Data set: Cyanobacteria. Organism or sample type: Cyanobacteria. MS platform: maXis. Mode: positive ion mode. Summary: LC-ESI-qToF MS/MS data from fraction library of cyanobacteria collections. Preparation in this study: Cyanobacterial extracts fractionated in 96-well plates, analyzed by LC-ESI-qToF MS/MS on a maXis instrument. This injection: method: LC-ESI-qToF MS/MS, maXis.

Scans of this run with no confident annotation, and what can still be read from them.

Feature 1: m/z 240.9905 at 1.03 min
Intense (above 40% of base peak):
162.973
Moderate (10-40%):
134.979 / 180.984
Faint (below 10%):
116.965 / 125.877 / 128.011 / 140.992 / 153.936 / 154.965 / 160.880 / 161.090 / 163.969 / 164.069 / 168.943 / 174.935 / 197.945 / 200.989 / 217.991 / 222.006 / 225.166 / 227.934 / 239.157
Reads as inorganic or metal-containing ion. This scan alone may not settle the call.

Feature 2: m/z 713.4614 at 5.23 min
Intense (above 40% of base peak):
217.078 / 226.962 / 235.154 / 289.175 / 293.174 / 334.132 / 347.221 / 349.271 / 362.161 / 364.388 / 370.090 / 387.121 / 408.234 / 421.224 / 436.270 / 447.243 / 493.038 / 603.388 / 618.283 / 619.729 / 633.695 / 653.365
Best ion formula, uncertain: C40H66NaO9+. This ion alone may not settle the call.
Peaks:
  235.154: C11H23O5+
  289.175: C16H26NaO3+

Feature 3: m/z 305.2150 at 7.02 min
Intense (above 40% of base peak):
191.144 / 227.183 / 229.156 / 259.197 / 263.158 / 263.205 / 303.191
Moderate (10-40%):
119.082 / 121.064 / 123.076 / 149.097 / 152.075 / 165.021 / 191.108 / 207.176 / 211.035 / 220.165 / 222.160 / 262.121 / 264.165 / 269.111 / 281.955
Best ion formula, uncertain: C19H29O3+. This scan alone may not settle the call.

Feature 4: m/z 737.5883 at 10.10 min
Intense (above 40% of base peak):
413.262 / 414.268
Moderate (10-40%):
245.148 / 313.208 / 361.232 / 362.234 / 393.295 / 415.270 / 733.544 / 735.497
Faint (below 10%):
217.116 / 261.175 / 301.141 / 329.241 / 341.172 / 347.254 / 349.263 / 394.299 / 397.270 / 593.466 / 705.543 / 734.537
Best ion formula, uncertain: C44H81O8+. This ion alone may not settle the call. Much of the strong signal is not assigned to this ion.
